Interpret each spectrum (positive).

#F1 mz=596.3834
81.0701:3 85.1013:8[C6H13+] 93.0702:1 95.0855:2 109.1014:2 121.1013:2 123.1170:1 145.1010:1 151.0749:1 177.0911:1 191.1070:2 327.0782:80[C18H16O4P+] 453.2187:51[C27H34O4P+ (C9H21N lost)] 579.3601:100[C36H52O4P+ (NH3 lost)]
Ion C36H55NO4P+, likely [M+NH4]+ of C36H51O4P; structure open. Class: Organic phosphoric acids and derivatives. RT = 648 s

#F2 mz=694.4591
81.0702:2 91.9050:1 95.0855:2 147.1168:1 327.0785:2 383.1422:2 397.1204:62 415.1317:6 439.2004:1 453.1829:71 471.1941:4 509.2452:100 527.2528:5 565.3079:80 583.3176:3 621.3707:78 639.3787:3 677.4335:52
Neutral losses: NH3 to 677.4335. Tentative formulas, best first: C44H60N3O4+ (score 0.34, explains 82%); C42H65NO5P+ (score 0.08, explains 82%). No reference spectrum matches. RT = 648 s

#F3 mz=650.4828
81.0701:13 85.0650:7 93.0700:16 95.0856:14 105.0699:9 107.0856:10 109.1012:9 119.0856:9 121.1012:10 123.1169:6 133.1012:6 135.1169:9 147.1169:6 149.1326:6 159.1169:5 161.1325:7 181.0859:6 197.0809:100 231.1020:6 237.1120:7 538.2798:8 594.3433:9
Small ions: 161.1325 C12H17+, 159.1169 C12H15+, 149.1326 C11H17+, 147.1169 C11H15+, 135.1169 C10H15+, 133.1012 C10H13+, 123.1169 C9H15+, 119.0856 C9H11+, 109.1012 C8H13+, 107.0856 C8H11+, 105.0699 C8H9+, 95.0856 C7H11+, 93.0700 C7H9+, 85.0650 C5H9O+, 81.0701 C6H9+. Tentative formulas, best first: C34H68NO10+ (score 0.10, explains 91%). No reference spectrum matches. RT = 632 s

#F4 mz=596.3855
85.1013:11[C6H13+] 109.1013:1 327.0784:89[C18H16O4P+] 453.2192:47[C27H34O4P+ (C9H21N lost)] 579.3602:100[C36H52O4P+ (NH3 lost)]
Ion C36H55NO4P+, likely [M+NH4]+ of C36H51O4P; structure open. RT = 649 s

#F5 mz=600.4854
81.0701:12[C6H9+] 83.0857:44[C6H11+] 85.0651:8[C5H9O+] 85.1013:18[C6H13+] 95.0856:11[C7H11+] 97.1013:74[C7H13+] 99.0805:11[C6H11O+] 107.0858:9[C8H11+] 109.1013:11[C8H13+] 111.1169:41[C8H15+] 113.0964:16[C7H13O+] 121.1013:6 123.1172:7[C9H15+] 125.1328:7[C9H17+] 133.1008:5[C10H13+] 169.1589:5[C11H21O+] 183.1744:5[C12H23O+] 201.1852:5[C12H25O2+] 269.2480:9[C17H33O2+] 283.2634:100[C18H35O2+] 297.2788:67[C19H37O2+] 311.2960:7[C20H39O2+]
Best ion formula, uncertain: C34H66NO7+. RT = 639 s

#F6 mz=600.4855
81.0701:8[C6H9+] 83.0857:44[C6H11+] 85.0651:13[C5H9O+] 85.1013:25[C6H13+] 95.0856:13[C7H11+] 97.1013:63[C7H13+] 99.0805:25[C6H11O+] 109.1013:10[C8H13+] 111.1169:39[C8H15+] 113.0962:32[C7H13O+] 119.0857:5[C9H11+] 127.1119:8[C8H15O+] 169.1591:8[C11H21O+] 183.1747:14[C12H23O+] 185.1899:11[C12H25O+] 201.1848:10[C12H25O2+] 241.2171:16[C15H29O2+] 269.2481:12[C17H33O2+] 283.2635:100[C18H35O2+] 297.2791:35[C19H37O2+] 453.3592:4 467.3747:6[C28H51O5+ (C6H15NO2 lost)]
Best ion formula, uncertain: C34H66NO7+. RT = 628 s

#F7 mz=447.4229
79.0545:21[C6H7+] 81.0700:37[C6H9+] 83.0857:40[C6H11+] 85.1013:18[C6H13+] 93.0700:100[C7H9+] 95.0856:47[C7H11+] 97.1012:31[C7H13+] 107.0855:26[C8H11+] 109.1011:28[C8H13+] 111.0804:22[C7H11O+] 111.1167:14[C8H15+] 121.1012:79 123.1165:31[C9H15+] 125.0961:13[C8H13O+] 127.1118:17[C8H15O+] 135.1168:27[C10H15+] 143.1068:13[C8H15O2+] 149.1332:20[C11H17+] 163.1483:12[C12H19+] 275.2736:12[C20H35+ (C10H20O2 lost)] 429.4087:14[C30H53O+ (H2O lost)] 447.4281:13
Best ion formula, uncertain: C30H55O2+. RT = 642 s

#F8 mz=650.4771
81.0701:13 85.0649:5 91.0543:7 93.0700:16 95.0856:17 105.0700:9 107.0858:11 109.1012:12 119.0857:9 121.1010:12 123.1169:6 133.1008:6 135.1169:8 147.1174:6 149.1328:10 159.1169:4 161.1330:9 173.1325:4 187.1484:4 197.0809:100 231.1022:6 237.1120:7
Tentative formulas, best first: C34H69NO8P+ (score 0.61, explains 100%); C41H64NO5+ (score 0.15, explains 100%). If right, neutral C34H68NO8P, [M+H]+. Under C34H69NO8P+: fragments: 237.1120 C13H17O4+, 231.1022 C14H15O3+, 197.0809 C10H13O4+, 161.1330 C12H17+, 159.1169 C12H15+, 149.1328 C11H17+, 147.1174 C11H15+, 135.1169 C10H15+, 133.1008 C10H13+, 123.1169 C9H15+, 119.0857 C9H11+, 109.1012 C8H13+, 107.0858 C8H11+, 105.0700 C8H9+, 95.0856 C7H11+, 93.0700 C7H9+, 91.0543 C7H7+, 85.0649 C5H9O+, 81.0701 C6H9+. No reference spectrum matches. RT = 627 s

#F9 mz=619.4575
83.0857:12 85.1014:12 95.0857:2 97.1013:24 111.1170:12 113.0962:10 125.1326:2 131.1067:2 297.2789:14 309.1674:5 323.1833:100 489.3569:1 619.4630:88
Small ions: 113.0962 C7H13O+, 111.1170 C8H15+, 97.1013 C7H13+, 85.1014 C6H13+, 83.0857 C6H11+. No formula scored well. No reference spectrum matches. RT = 653 s

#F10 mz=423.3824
81.0701:75[C6H9+] 83.0857:33[C6H11+] 85.0648:25[C5H9O+] 95.0856:100[C7H11+] 97.1012:31[C7H13+] 107.0858:16[C8H11+] 109.1013:76[C8H13+] 111.1169:16[C8H15+] 113.0960:21[C7H13O+] 121.1011:14 123.1169:45[C9H15+] 127.0752:18[C7H11O2+] 135.0804:12[C9H11O+] 135.1169:16[C10H15+] 137.1324:21[C10H17+] 149.1328:12[C11H17+] 151.1483:13[C11H19+] 217.1588:12[C15H21O+] 307.2992:21[C21H39O+ (C6H12O2 lost)] 345.3521:11[C25H45+ (C2H6O3 lost)] 373.3471:21[C26H45O+ (CH6O2 lost)] 391.3571:88[C26H47O2+ (CH4O lost)]
Tentatively the lipid MG 24:1 (C27H52O4, [M+H-H2O]+). RT = 624 s

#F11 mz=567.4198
81.0701:48[C6H9+] 93.0698:52[C7H9+] 95.0856:60[C7H11+] 105.0700:40[C8H9+] 107.0857:42[C8H11+] 109.1013:35[C8H13+] 119.0856:86[C9H11+] 121.1012:66 133.0649:100[C9H9O+] 133.1012:73[C10H13+] 145.1013:79[C11H13+] 147.1169:60[C11H15+] 157.1013:60[C12H13+] 159.1169:48[C12H15+] 165.1275:76[C11H17O+] 171.1170:36[C13H15+] 191.1434:48[C13H19O+] 203.1432:56[C14H19O+] 205.1588:78[C14H21O+] 284.2140:37[C20H28O+•] 349.2528:45[C25H33O+] 567.4155:38[precursor]
Tentatively 4'-hydroxyechinenone, CC(C=CC=C(C)C=CC1=C(C)C(=O)CCC1(C)C)=CC=CC=C(C)C=CC=C(C)C=CC1=C(C)C(O)CCC1(C)C or a related isomer (C40H54O2, [M+H]+). Class: Prenol lipids. RT = 637 s.
Candidates for C40H54O2 [M+H]+, with the chance of each: 3'-Hydroxyechinenone, CC(C=CC=C(C)C=CC1=C(C)CC(O)CC1(C)C)=CC=CC=C(C)C=CC=C(C)C=CC1=C(C)C(=O)CCC1(C)C (0.17) | 4'-hydroxyechinenone, CC(C=CC=C(C)C=CC1=C(C)C(=O)CCC1(C)C)=CC=CC=C(C)C=CC=C(C)C=CC1=C(C)C(O)CCC1(C)C (0.10) | CC(C=CC=C(C)C=CC1=C(C)C(=O)CCC1(C)C)=CC=CC=C(C)C=CC=C(C)C=CC1=C(C)CCC(O)C1(C)C (0.04) | other (0.69)

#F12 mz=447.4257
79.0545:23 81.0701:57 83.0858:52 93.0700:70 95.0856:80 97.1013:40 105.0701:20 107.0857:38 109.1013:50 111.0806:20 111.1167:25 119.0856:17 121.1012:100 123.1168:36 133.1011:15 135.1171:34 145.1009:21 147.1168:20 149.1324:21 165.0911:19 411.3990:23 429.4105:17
Small ions: 149.1324 C11H17+, 147.1168 C11H15+, 145.1009 C11H13+, 135.1171 C10H15+, 133.1011 C10H13+, 123.1168 C9H15+, 119.0856 C9H11+, 111.1167 C8H15+, 111.0806 C7H11O+, 109.1013 C8H13+, 107.0857 C8H11+, 105.0701 C8H9+, 97.1013 C7H13+, 95.0856 C7H11+, 93.0700 C7H9+, 83.0858 C6H11+, 81.0701 C6H9+, 79.0545 C6H7+. No formula scored well. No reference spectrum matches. RT = 631 s

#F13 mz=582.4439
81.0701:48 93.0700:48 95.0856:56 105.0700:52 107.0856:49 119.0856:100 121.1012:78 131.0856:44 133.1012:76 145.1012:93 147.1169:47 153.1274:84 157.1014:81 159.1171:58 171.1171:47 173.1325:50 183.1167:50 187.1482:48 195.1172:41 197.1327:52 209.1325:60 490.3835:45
Small ions: 173.1325 C13H17+, 171.1171 C13H15+, 159.1171 C12H15+, 157.1014 C12H13+, 153.1274 C10H17O+, 147.1169 C11H15+, 145.1012 C11H13+, 133.1012 C10H13+, 131.0856 C10H11+, 119.0856 C9H11+, 107.0856 C8H11+, 105.0700 C8H9+, 95.0856 C7H11+, 93.0700 C7H9+, 81.0701 C6H9+. Tentative formulas, best first: C37H61NO2P+ (score 0.14, explains 100%). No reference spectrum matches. RT = 642 s

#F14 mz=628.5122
81.0701:7[C6H9+] 83.0857:27[C6H11+] 85.0649:8[C5H9O+] 85.1014:14[C6H13+] 95.0857:13[C7H11+] 97.1013:43[C7H13+] 109.1012:35[C8H13+] 111.1169:29[C8H15+] 113.0960:16[C7H13O+] 123.1170:6[C9H15+] 125.1326:4[C9H17+] 127.1119:25[C8H15O+] 165.1641:3 183.1743:14[C12H23O+] 185.1897:3 201.1852:8[C12H25O2+] 297.2792:13[C19H37O2+] 311.2946:100[C20H39O2+] 325.3108:2 411.3457:6[C25H47O4+] 439.3797:4[C27H51O4+ (C9H19NO3 lost)] 467.3745:6[C28H51O5+ (C8H19NO2 lost)]
Best ion formula, uncertain: C36H70NO7+. RT = 652 s

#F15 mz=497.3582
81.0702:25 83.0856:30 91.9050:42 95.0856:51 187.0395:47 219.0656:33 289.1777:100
Small ions: 95.0856 C7H11+, 83.0856 C6H11+, 81.0702 C6H9+. No formula scored well. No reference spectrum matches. RT = 653 s

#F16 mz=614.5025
75.0443:2 81.0701:2 83.0857:20[C6H11+] 85.0650:3 85.1014:14[C6H13+] 95.0856:5[C7H11+] 97.1013:40[C7H13+] 99.0806:1 109.1013:5[C8H13+] 111.1169:26[C8H15+] 113.0961:18[C7H13O+] 125.1328:3 127.1118:2 131.1069:3 165.1635:2 183.1743:7[C12H23O+] 185.1900:2 201.1850:7[C12H25O2+] 227.2009:1 297.2791:100[C19H37O2+] 311.2949:4 467.3730:1
Ion C35H68NO7+, likely [M+NH4]+ of C35H64O7; structure open. RT = 652 s

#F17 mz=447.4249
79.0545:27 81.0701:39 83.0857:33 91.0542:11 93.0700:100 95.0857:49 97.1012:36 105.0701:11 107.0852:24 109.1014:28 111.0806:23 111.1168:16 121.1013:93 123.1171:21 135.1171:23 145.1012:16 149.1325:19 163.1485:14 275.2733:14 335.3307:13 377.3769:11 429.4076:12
Small ions: 163.1485 C12H19+, 149.1325 C11H17+, 145.1012 C11H13+, 135.1171 C10H15+, 123.1171 C9H15+, 111.1168 C8H15+, 111.0806 C7H11O+, 109.1014 C8H13+, 107.0852 C8H11+, 105.0701 C8H9+, 97.1012 C7H13+, 95.0857 C7H11+, 93.0700 C7H9+, 91.0542 C7H7+, 83.0857 C6H11+, 81.0701 C6H9+, 79.0545 C6H7+. No formula scored well. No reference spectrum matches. RT = 645 s

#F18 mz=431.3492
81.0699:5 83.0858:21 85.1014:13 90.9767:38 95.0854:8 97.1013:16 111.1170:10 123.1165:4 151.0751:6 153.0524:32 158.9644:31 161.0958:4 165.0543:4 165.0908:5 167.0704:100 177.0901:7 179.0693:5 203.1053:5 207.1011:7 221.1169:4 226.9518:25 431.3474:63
Small ions: 111.1170 C8H15+, 97.1013 C7H13+, 95.0854 C7H11+, 85.1014 C6H13+, 83.0858 C6H11+, 81.0699 C6H9+. No formula scored well. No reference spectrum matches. RT = 616 s

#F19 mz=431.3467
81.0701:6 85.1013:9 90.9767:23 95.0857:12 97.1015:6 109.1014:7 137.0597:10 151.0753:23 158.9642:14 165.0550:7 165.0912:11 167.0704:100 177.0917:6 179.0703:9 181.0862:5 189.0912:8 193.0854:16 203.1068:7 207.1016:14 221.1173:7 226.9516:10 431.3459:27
Small ions: 109.1014 C8H13+, 97.1015 C7H13+, 95.0857 C7H11+, 85.1013 C6H13+, 81.0701 C6H9+. Tentative formulas, best first: C23H47N2O5+ (score 0.14, explains 84%). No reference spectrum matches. RT = 633 s

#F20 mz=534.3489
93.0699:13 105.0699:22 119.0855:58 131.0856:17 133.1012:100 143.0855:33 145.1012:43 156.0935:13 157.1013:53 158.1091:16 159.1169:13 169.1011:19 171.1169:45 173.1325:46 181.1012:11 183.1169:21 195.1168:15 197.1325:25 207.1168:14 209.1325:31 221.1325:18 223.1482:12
Small ions: 173.1325 C13H17+, 171.1169 C13H15+, 169.1011 C13H13+, 159.1169 C12H15+, 157.1013 C12H13+, 145.1012 C11H13+, 143.0855 C11H11+, 133.1012 C10H13+, 131.0856 C10H11+, 119.0855 C9H11+, 105.0699 C8H9+, 93.0699 C7H9+. No formula scored well. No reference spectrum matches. RT = 629 s

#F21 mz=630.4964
76.0131:3 81.0702:4[C6H9+] 83.0856:58[C6H11+] 85.0649:24[C5H9O+] 85.1014:12[C6H13+] 91.9022:5 97.1012:100[C7H13+] 107.0860:5[C8H11+] 111.1169:80[C8H15+] 125.1326:15[C9H17+] 158.9642:4 185.1902:72[C12H25O+] 185.8215:4 185.8388:5 199.2057:24[C13H27O+] 227.2008:45[C14H27O2+] 237.0542:4 241.2165:82[C15H29O2+] 255.2321:78[C16H31O2+] 269.2472:63[C17H33O2+] 447.2864:4 539.4308:8[C32H59O6+ (C3H9NO2 lost)]
Ion C35H68NO8+, likely [M+NH4]+ of C35H64O8; structure open. RT = 621 s

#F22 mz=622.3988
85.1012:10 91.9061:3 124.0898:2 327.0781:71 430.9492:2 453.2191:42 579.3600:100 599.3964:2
Small ions: 85.1012 C6H13+. Tentative formulas, best first: C31H62NO7P2+ (score 0.19, explains 83%). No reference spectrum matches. RT = 652 s

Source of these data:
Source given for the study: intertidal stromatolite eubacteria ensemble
Instrument: Q Exactive
Preparation in this study: Stromatolite extracts and Combiflash C18 fractions analysed by LC-MS/MS on a Q Exactive.
Setting: intertidal pool
Data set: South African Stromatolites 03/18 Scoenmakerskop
